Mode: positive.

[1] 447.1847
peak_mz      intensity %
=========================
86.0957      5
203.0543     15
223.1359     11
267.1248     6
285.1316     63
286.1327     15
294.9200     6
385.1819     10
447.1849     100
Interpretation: Likely formula C18H32O11 ([M+Na]+, ion C18H32NaO11+). This scan alone may not settle the call. tR 3.6 min.
Peaks:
- m/z 447.1849 C18H32NaO11+ precursor
- m/z 285.1316 C12H22NaO6+

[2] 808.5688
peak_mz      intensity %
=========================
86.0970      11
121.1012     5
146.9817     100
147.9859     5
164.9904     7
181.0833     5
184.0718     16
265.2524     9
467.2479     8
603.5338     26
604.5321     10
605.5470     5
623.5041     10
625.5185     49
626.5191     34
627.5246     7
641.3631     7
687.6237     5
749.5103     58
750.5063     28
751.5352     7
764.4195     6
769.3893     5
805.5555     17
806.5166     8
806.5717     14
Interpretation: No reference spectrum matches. No confident formula. By mass alone: 121.1012 C9H13+, 86.0970 C5H12N+. tR 10.1 min.

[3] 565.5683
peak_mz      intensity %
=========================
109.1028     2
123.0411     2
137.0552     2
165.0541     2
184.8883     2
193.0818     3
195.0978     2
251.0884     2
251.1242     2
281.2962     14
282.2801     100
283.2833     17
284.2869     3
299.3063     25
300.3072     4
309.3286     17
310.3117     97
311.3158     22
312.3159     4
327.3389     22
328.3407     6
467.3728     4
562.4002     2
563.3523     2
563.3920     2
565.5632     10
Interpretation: Tentatively N-[2-(hexadecanoylamino)ethyl]octadecanamide, CCCCCCCCCCCCCCCCCC(=O)NCCNC(=O)CCCCCCCCCCCCCCC or a related isomer (C36H72N2O2, [M+H]+). tR 9.6 min.
Chance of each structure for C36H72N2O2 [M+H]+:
- N-[2-(hexadecanoylamino)ethyl]octadecanamide, CCCCCCCCCCCCCCCCCC(=O)NCCNC(=O)CCCCCCCCCCCCCCC (49%)
- something else (51%)
Peaks:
- m/z 565.5632 C36H73N2O2+ precursor
- m/z 310.3117 C20H40NO+
- m/z 299.3063 C18H39N2O+
- m/z 282.2801 C18H36NO+
- m/z 281.2962 C18H37N2+

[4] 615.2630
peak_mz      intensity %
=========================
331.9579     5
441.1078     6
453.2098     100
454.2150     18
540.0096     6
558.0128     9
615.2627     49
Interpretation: Best ion formula, uncertain: C27H44NaO14+. tR 3.0 min.
Peaks:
- m/z 615.2627 C27H44NaO14+ precursor
- m/z 453.2098 C21H34NaO9+

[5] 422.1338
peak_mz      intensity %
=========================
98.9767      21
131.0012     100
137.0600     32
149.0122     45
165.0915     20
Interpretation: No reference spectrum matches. No confident formula. By mass alone: 165.0915 C10H13O2+, 137.0600 C8H9O2+. tR 3.3 min.

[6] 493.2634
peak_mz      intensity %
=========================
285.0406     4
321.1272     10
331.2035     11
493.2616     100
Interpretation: Ion formula C22H38N4NaO7+; adduct and structure open. Another ion of the same compound would help confirm this. tR 4.1 min.

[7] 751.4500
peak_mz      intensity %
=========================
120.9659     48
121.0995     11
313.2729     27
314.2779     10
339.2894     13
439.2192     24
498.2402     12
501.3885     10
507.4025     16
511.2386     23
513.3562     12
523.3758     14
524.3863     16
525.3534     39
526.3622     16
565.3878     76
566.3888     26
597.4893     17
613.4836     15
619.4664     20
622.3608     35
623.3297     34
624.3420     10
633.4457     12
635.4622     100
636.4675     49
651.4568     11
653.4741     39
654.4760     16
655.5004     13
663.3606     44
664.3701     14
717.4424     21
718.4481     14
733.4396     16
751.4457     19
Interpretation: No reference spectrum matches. No confident formula. Neutral losses: H2O to 733.4396, H3PO4 to 653.4741. tR 10.0 min.

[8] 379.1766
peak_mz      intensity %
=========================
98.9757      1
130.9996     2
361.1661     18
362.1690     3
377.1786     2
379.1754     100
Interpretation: Likely formula C21H22N4O3 ([M+H]+, ion C21H23N4O3+). tR 3.6 min.
Peaks:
- m/z 379.1754 C21H23N4O3+ precursor
- m/z 361.1661 C21H21N4O2+

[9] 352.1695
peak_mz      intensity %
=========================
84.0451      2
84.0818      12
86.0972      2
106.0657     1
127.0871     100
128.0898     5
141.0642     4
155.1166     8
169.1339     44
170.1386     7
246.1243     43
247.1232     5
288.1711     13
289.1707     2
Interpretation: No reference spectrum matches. Candidate ion formulas, none certain: C17H26N3O3S+, score 0.59. The first would be C17H25N3O3S as [M+H]+. If C17H26N3O3S+: main product ions: 288.1711 C16H22N3O2+, 247.1232 C17H15N2+, 246.1243 C13H16N3O2+, 169.1339 C9H17N2O+, 127.0871 C6H11N2O+, 84.0818 C5H10N+. tR 3.7 min.

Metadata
Source given for the study: food metagenome
Mass spectrometer: maXis
Study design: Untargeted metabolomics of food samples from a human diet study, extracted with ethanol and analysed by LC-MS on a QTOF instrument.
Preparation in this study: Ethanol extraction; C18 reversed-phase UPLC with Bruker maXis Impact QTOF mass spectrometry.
Material: food
Method: C18 RP-UPLC, Bruker maXis Impact QTOF
Extract: ethanol
Dataset: ONR - Human Diet - QTOF
MassIVE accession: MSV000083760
